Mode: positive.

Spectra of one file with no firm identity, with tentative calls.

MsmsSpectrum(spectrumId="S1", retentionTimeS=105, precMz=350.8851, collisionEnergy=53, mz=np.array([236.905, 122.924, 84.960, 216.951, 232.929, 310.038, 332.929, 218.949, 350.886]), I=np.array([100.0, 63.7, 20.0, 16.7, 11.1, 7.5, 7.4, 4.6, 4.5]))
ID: Likely inorganic or metal-containing ion.

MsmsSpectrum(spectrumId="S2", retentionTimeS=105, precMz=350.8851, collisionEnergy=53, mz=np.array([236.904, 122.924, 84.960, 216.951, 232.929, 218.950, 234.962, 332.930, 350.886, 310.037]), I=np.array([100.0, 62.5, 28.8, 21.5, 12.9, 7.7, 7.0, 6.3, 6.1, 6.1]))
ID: Likely inorganic or metal-containing ion.

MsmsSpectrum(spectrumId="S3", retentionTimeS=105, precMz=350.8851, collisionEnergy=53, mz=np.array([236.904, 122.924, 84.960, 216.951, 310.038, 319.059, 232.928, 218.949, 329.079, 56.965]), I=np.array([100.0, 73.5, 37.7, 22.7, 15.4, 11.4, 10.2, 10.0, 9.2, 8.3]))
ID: Likely inorganic or metal-containing ion.

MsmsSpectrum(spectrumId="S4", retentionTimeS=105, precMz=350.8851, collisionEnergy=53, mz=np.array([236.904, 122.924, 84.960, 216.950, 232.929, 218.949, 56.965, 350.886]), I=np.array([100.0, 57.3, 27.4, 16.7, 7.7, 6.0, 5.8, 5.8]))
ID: Likely inorganic or metal-containing ion.

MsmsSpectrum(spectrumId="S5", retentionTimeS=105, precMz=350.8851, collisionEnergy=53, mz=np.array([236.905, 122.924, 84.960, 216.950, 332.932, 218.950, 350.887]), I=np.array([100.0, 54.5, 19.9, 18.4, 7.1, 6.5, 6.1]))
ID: Likely inorganic or metal-containing ion.

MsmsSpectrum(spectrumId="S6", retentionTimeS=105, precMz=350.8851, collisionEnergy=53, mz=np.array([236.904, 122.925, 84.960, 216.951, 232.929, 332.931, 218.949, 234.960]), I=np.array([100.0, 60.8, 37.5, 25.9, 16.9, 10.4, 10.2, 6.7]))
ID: Likely inorganic or metal-containing ion.

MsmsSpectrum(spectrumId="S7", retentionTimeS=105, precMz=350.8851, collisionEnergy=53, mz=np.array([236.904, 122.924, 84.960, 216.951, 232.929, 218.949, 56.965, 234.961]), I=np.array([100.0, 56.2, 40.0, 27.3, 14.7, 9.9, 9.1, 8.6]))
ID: Likely inorganic or metal-containing ion.

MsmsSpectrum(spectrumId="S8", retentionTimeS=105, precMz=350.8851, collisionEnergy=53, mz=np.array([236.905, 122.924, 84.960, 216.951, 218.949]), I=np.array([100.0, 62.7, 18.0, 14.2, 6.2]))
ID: Likely inorganic or metal-containing ion.

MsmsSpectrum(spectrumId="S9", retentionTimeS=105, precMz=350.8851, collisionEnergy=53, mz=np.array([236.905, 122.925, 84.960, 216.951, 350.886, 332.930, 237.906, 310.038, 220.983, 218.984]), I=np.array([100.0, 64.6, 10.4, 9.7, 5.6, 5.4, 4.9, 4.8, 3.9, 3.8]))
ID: Likely inorganic or metal-containing ion.

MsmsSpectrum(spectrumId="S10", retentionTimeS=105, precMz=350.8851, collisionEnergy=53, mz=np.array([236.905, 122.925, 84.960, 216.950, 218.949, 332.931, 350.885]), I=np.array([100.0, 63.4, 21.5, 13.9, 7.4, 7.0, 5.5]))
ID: Likely inorganic or metal-containing ion.

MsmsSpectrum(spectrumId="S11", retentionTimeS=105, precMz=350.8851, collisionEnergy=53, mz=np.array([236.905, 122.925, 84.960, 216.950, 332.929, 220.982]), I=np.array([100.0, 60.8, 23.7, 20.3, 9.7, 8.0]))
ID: Likely inorganic or metal-containing ion.

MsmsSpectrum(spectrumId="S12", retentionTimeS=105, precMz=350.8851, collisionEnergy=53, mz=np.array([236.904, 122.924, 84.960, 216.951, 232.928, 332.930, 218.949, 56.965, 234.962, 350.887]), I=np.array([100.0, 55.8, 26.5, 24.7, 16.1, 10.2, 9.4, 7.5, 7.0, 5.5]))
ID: Likely inorganic or metal-containing ion.

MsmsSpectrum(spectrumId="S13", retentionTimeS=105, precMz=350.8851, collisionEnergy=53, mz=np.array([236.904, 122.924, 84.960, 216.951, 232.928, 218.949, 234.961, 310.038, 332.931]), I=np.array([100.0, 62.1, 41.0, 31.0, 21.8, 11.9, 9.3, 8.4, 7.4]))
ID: Likely inorganic or metal-containing ion.

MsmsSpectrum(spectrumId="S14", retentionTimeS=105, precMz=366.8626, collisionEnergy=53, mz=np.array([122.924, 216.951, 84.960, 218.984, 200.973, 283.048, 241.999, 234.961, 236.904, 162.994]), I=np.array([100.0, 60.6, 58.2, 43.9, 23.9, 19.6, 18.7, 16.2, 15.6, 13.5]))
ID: Likely inorganic or metal-containing ion.

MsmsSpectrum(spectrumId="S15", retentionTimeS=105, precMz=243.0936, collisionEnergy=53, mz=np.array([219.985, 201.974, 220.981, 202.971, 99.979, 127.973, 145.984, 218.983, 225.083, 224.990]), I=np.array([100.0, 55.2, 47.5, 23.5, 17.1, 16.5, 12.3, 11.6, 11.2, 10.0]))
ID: Mass differences fit H2O to 225.083.

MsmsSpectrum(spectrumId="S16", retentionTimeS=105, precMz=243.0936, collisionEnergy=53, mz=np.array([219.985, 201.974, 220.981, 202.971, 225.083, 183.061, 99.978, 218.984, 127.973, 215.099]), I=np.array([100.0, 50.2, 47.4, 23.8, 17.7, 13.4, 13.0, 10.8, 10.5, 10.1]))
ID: Mass differences fit H2O to 225.083, CO to 215.099.

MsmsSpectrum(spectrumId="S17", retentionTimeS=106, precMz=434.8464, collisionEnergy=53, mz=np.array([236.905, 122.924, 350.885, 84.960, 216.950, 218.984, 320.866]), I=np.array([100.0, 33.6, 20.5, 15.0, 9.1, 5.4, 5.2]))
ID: Likely inorganic or metal-containing ion.

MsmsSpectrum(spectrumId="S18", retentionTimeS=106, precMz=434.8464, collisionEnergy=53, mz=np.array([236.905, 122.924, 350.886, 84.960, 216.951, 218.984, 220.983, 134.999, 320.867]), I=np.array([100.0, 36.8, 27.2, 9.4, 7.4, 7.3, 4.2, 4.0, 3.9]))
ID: Likely inorganic or metal-containing ion.

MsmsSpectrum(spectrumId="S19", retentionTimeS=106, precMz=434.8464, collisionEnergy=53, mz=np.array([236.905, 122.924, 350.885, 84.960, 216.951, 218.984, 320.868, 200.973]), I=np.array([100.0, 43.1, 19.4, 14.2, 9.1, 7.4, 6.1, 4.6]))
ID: Likely inorganic or metal-containing ion.

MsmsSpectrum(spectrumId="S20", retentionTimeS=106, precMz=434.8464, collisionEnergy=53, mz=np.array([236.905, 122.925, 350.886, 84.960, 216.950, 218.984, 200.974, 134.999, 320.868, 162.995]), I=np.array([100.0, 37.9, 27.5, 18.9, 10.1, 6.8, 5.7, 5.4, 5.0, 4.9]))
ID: Likely inorganic or metal-containing ion.

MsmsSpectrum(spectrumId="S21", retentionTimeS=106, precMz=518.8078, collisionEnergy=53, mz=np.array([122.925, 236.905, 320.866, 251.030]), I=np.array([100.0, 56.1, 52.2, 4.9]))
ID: Likely inorganic or metal-containing ion.

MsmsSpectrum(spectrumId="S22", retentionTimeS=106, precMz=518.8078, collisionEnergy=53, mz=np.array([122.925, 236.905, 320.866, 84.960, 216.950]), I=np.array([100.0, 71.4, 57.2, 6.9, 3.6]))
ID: Likely inorganic or metal-containing ion.

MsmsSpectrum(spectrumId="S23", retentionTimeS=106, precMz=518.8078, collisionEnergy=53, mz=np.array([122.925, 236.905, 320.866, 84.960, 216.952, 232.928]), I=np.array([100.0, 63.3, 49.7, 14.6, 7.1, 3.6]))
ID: Likely inorganic or metal-containing ion.

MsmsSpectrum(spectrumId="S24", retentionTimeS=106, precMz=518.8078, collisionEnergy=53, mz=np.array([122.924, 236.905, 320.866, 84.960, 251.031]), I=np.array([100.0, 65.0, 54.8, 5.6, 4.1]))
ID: Likely inorganic or metal-containing ion.

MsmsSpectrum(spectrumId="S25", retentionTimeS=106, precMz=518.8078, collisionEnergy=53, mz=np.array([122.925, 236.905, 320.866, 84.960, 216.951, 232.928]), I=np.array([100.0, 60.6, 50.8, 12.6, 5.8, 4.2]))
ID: Likely inorganic or metal-containing ion.

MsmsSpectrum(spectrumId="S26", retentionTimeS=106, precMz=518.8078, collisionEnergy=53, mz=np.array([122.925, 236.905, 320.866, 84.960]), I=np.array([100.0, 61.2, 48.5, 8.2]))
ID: Likely inorganic or metal-containing ion.

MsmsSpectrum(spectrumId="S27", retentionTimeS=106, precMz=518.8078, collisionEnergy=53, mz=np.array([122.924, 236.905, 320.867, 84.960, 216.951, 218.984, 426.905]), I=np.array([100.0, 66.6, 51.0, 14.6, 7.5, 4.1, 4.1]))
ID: Likely inorganic or metal-containing ion.

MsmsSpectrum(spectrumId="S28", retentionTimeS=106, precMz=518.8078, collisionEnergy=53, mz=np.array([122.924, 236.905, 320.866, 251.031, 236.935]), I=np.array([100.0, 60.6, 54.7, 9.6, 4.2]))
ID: Likely inorganic or metal-containing ion.

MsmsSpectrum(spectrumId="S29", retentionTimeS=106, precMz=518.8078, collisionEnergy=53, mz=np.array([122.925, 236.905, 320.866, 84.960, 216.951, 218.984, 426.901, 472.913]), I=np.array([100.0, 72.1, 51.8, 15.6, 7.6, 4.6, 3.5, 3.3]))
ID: Likely inorganic or metal-containing ion.

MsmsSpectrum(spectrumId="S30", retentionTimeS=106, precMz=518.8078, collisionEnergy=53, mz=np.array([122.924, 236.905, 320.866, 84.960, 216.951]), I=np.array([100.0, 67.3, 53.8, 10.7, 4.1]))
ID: Likely inorganic or metal-containing ion.
